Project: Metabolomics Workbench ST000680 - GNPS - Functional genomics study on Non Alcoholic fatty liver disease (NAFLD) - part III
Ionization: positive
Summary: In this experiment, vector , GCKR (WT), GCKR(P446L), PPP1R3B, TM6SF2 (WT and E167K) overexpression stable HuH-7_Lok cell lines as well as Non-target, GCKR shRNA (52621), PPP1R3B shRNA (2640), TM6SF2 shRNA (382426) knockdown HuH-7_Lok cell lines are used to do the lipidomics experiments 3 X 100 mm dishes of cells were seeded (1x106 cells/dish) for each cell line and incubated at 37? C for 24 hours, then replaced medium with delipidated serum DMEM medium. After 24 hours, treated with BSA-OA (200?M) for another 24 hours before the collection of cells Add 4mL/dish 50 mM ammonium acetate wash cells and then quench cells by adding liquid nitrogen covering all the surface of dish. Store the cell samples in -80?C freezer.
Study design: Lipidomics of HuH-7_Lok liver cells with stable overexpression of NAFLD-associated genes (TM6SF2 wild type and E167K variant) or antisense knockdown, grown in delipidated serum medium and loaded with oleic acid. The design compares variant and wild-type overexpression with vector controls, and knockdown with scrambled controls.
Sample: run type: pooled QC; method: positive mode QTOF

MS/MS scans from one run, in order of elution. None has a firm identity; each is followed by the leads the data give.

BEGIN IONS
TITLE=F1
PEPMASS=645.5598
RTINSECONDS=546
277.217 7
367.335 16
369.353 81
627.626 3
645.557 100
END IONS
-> A weak lead: CE 18:4, C45H72O2, [M+H]+.
Peaks:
- 277.217 C18H29O2+
- 367.335 C27H43+
- 369.353 C27H45+
- 645.557 C45H73O2+ (precursor)

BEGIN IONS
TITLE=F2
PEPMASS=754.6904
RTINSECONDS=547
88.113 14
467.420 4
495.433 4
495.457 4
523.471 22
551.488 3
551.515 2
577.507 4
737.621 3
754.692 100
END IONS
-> Ion formula probably C46H92NO6+. Class: Glycerolipids.
Peaks:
- 523.471 C33H63O4+
- 754.692 C46H92NO6+ (precursor)

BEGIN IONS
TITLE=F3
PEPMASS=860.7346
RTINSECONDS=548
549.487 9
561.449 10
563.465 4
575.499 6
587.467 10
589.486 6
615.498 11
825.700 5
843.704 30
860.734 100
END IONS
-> Ion formula probably C53H98NO7+.
Peaks:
- 549.487 C35H65O4+
- 561.449 C35H61O5+
- 563.465 C35H63O5+
- 575.499 C37H67O4+
- 587.467 C37H63O5+
- 615.498 C39H67O5+
- 825.700 C53H93O6+
- 843.704 C53H95O7+
- 860.734 C53H98NO7+ (precursor)

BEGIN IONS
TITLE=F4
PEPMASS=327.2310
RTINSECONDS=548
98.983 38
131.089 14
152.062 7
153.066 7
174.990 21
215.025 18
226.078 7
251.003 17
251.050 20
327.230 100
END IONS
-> Ion formula probably C22H31O2+. The call may need more than this one scan.

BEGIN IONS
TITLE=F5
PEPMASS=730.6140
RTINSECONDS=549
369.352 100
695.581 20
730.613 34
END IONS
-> Likely the lipid CE 22:6;O (C49H76O3, [M+NH4]+).
Peaks:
- 369.352 C27H45+
- 730.613 C49H80NO3+ (precursor)

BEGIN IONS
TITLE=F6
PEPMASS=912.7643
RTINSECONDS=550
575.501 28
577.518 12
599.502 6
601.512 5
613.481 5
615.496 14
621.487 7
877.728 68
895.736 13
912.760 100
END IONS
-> Ion formula probably C57H102NO7+.
Peaks:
- 575.501 C37H67O4+
- 577.518 C37H69O4+
- 599.502 C39H67O4+
- 613.481 C39H65O5+
- 615.496 C39H67O5+
- 877.728 C57H97O6+
- 895.736 C57H99O7+
- 912.760 C57H102NO7+ (precursor)

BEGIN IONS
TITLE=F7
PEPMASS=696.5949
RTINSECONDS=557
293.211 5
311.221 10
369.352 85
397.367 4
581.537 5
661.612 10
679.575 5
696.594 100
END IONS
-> C45H78NO4+; most likely C45H74O4 as [M+NH4]+. No structure assigned. Class: Steroids and steroid derivatives.
Peaks:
- 293.211 C18H29O3+
- 311.221 C18H31O4+
- 369.352 C27H45+
- 397.367 C25H49O3+
- 696.594 C45H78NO4+ (precursor)

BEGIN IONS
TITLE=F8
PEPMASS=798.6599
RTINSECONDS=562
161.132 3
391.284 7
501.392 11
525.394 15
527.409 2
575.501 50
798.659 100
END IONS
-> Ion formula probably C50H88NO6+.
Peaks:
- 161.132 C12H17+
- 391.284 C24H39O4+
- 501.392 C32H53O4+
- 525.394 C34H53O4+
- 527.409 C34H55O4+
- 575.501 C37H67O4+
- 798.659 C50H88NO6+ (precursor)

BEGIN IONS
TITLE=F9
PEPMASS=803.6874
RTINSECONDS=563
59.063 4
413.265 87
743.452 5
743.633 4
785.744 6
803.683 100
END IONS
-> Ion formula probably C49H91N2O6+. This ion alone may not settle the call.
Peaks:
- 743.633 C46H83N2O5+
- 803.683 C49H91N2O6+ (precursor)

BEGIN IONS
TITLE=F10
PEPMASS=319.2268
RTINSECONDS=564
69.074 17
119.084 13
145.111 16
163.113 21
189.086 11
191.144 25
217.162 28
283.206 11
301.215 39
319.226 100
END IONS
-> C20H31O3+; most likely C20H30O3 as [M+H]+. No structure assigned.

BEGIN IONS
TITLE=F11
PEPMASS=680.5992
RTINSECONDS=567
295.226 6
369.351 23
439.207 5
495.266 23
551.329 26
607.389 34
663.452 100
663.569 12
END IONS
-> Ion formula C45H78NO3+; adduct and structure open. This ion alone may not settle the call. Much of the strong signal is not assigned to this ion.

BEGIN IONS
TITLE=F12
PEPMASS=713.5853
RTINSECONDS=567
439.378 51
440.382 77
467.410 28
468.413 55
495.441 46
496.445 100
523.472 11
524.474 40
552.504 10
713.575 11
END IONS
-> Ion formula probably C47H78NaO3+. This ion alone may not settle the call. Much of the strong signal is not assigned to this ion.

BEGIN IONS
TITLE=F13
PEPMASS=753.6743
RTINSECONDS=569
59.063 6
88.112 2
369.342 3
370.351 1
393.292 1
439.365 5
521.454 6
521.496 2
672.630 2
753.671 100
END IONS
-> By mass alone: 88.112 C5H14N+. No confident formula. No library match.

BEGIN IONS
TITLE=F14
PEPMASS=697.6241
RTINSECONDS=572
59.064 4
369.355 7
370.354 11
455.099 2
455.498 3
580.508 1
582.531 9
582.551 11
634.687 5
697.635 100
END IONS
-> Ion formula probably C45H81N2O3+. This ion alone may not settle the call.

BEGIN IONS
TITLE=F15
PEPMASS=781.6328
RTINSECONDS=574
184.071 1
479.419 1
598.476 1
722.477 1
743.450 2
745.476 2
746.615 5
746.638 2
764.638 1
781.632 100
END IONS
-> Ion formula C48H86NaO6+; adduct and structure open. This ion alone may not settle the call.

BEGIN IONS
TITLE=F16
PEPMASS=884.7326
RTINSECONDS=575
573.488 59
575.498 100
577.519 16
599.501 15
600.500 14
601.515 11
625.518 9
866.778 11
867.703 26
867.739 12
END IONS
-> Ion formula C55H98NO7+; adduct and structure open. Class: Glycerolipids.
Peaks:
- 573.488 C37H65O4+
- 577.519 C37H69O4+
- 599.501 C39H67O4+
- 600.500 C38H66NO4+
- 601.515 C39H69O4+
- 625.518 C41H69O4+
- 867.703 C55H95O7+

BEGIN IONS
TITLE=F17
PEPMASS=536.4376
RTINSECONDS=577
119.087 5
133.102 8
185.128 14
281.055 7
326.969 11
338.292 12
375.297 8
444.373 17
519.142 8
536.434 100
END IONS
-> By mass alone: 133.102 C10H13+. No confident formula. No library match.

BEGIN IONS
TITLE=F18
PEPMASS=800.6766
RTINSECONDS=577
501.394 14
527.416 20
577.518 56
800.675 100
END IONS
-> Ion formula probably C50H90NO6+.
Peaks:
- 501.394 C32H53O4+
- 577.518 C37H69O4+
- 800.675 C50H90NO6+ (precursor)

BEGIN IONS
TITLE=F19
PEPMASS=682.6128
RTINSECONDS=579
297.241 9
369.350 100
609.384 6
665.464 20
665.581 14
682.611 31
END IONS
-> Likely the lipid CE 18:2;O (C45H76O3, [M+NH4]+). A better scan would help confirm this.
Peaks:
- 297.241 C18H33O3+
- 369.350 C27H45+
- 682.611 C45H80NO3+ (precursor)

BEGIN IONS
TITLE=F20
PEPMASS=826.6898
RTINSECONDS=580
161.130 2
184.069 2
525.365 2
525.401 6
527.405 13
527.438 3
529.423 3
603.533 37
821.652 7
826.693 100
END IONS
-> Ion formula probably C52H92NO6+.
Peaks:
- 525.401 C30H55NO6+•
- 527.405 C34H55O4+
- 529.423 C34H57O4+
- 603.533 C39H71O4+
- 826.693 C52H92NO6+ (precursor)

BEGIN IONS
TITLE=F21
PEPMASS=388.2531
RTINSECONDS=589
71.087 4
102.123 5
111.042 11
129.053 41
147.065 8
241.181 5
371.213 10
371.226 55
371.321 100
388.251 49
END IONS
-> Ion formula probably C16H38NO9+.

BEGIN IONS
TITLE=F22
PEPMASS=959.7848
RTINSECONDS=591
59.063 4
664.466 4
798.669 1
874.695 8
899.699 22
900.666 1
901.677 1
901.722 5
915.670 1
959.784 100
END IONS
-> Ion formula probably C61H103N2O6+. This ion alone may not settle the call.
Peaks:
- 664.466 C42H64O6+•
- 874.695 C56H92NO6+
- 899.699 C58H93NO6+•
- 901.722 C59H97O6+
- 959.784 C61H103N2O6+ (precursor)

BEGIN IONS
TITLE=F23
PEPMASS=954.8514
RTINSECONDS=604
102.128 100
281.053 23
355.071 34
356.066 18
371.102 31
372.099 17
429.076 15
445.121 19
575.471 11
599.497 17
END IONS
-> By mass alone: 102.128 C6H16N+. No confident formula. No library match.

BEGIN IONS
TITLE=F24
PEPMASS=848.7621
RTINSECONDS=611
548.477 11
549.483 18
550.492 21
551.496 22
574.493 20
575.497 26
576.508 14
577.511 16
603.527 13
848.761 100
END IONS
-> Ion formula C53H100NO6+; adduct and structure open. What was isolated is the M+2 isotope of that ion.

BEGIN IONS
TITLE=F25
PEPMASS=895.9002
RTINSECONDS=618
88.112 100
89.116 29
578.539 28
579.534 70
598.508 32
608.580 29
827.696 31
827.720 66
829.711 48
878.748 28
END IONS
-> By mass alone: 88.112 C5H14N+. No confident formula. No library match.

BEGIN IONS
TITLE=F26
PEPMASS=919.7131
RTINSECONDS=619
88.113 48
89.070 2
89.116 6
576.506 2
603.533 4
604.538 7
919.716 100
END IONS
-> Ion formula C57H100KO6+; adduct and structure open. This ion alone may not settle the call.

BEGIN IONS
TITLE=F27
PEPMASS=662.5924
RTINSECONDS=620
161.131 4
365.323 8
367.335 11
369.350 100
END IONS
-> Likely the lipid CE 18:4 (C45H72O2, [M+NH4]+).
Peaks:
- 367.335 C27H43+
- 369.350 C27H45+

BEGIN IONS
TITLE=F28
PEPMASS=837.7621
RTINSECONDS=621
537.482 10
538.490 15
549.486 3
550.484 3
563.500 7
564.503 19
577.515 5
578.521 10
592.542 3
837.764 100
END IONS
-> Ion formula probably C51H101N2O6+. This ion alone may not settle the call.

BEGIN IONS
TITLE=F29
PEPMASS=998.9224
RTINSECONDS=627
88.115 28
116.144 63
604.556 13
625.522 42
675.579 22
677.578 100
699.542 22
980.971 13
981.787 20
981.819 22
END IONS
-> By mass alone: 116.144 C7H18N+. No confident formula. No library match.

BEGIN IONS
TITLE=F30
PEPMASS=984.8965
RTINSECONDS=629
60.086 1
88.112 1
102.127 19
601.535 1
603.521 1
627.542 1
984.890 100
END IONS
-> Ion formula probably C63H118NO6+. Class: Glycerolipids.
Peaks:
- 601.535 C36H73O6+
- 984.890 C63H118NO6+ (precursor)
